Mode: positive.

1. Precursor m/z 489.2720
125.099 = 4% = C8H13O+
133.103 = 4%
159.119 = 3% = C12H15+
161.095 = 2% = C9H14NaO+
227.132 = 9% = C12H19O4+
245.143 = 4% = C12H21O5+
261.136 = 5%
299.150 = 2% = C13H24NaO6+ loss of C9H18O4
319.140 = 30%
320.146 = 4%
395.297 = 5%
431.268 = 9%
471.260 = 2% = C22H40NaO9+ loss of H2O
489.272 = 100% = C22H42NaO10+ precursor
-> Best ion formula, uncertain: C22H42NaO10+. This ion alone may not settle the call. Confidence 0.79. RT = 5.1 min

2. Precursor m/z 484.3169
89.062 = 11% = C4H9O2+
103.041 = 17% = C4H7O3+
125.098 = 11% = C8H13O+
133.103 = 18%
161.100 = 9%
189.118 = 10%
197.156 = 100% = C12H21O2+
198.161 = 12%
227.130 = 30% = C12H19O4+
299.146 = 7%
319.139 = 25%
429.299 = 7%
469.248 = 7%
481.264 = 7%
-> C22H46NO10+; most likely C22H42O10 as [M+NH4]+. No structure assigned. A better scan would help confirm this. Confidence 0.78. RT = 5.1 min

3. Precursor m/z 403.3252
135.118 = 16% = C10H15+
145.104 = 27% = C11H13+
147.119 = 17% = C11H15+
159.120 = 28% = C12H15+
173.134 = 13% = C13H17+
199.149 = 20% = C15H19+
213.167 = 19% = C16H21+ loss of C10H22O3
227.182 = 26% = C17H23+ loss of C9H20O3
239.182 = 14%
241.198 = 13% = C18H25+ loss of C8H18O3
253.199 = 18%
255.215 = 19% = C19H27+ loss of C7H16O3
385.313 = 100% = C26H41O2+ loss of H2O
386.319 = 25%
-> The ion is C26H43O3+. A better scan would help confirm this. Confidence 0.96. RT = 5.1 min

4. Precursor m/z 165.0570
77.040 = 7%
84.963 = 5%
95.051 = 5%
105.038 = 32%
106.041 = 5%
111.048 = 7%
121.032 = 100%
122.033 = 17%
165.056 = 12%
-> Best ion formula, uncertain: C9H9O3+. A better scan would help confirm this. Some main peaks are unassigned, so the spectrum may be mixed. RT = 5.1 min

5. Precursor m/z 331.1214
105.036 = 31% = C7H5O+
113.062 = 26% = C6H9O2+
121.031 = 68% = C7H5O2+
122.034 = 6%
149.062 = 100% = C9H9O2+ loss of C9H10O4
150.066 = 9%
165.057 = 76% = C9H9O3+ loss of C9H10O3
166.060 = 6%
-> C18H19O6+; most likely C18H18O6 as [M+H]+. No structure assigned. A better scan would help confirm this. Confidence 0.91. RT = 5.2 min.
Possible structures for C18H18O6 [M+H]+ (probability): O=C(OCCOCCOC(=O)c1ccc(O)cc1)c1ccccc1 (in silico) 0.15; O=C(OCCOCCOC(=O)c1ccccc1O)c1ccccc1 (in silico) 0.06; not listed 0.79

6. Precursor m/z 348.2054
113.062 = 100% = C6H9O2+ (*CCOC(=O)C(=C)C)
114.064 = 7%
121.030 = 14% = C7H5O2+
149.060 = 9% = C9H9O2+ loss of C7H21NO5
165.057 = 15% = C9H9O3+ loss of C7H21NO4
-> Likely Tetraethylene glycol dimethacrylate, C=C(C)C(=O)OCCOCCOCCOCCOC(=O)C(=C)C (C16H26O7, [M+NH4]+). Confidence 0.76. RT = 5.2 min.
Possible structures for C16H26O7 [M+NH4]+ (probability): Tetraethylene glycol dimethacrylate, C=C(C)C(=O)OCCOCCOCCOCCOC(=O)C(=C)C 0.76; not listed 0.24

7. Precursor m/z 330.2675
85.032 = 5%
105.036 = 25% = C7H5O+
121.030 = 9% = C7H5O2+
149.062 = 100% = C9H9O2+ loss of C9H27NO2
150.065 = 6%
165.057 = 16%
221.035 = 5%
239.045 = 5%
-> The ion is C18H36NO4+. A better scan would help confirm this. Confidence 0.95. RT = 5.2 min

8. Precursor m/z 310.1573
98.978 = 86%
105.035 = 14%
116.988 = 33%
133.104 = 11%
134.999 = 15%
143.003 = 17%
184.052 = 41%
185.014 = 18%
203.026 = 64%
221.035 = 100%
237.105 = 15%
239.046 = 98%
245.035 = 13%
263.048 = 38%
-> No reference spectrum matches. Formula: undetermined. RT = 5.3 min

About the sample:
Source: Homo sapiens
Mass spectrometer: maXis
Study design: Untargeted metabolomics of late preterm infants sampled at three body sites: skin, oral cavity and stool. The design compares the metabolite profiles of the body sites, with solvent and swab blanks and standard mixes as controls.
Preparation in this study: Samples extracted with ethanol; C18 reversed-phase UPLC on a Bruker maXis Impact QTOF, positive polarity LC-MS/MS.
Sample metadata: method: C18 RP-UPLC maXis Impact positive mode; clinical group: healthy late preterm infant; material: feces
Repository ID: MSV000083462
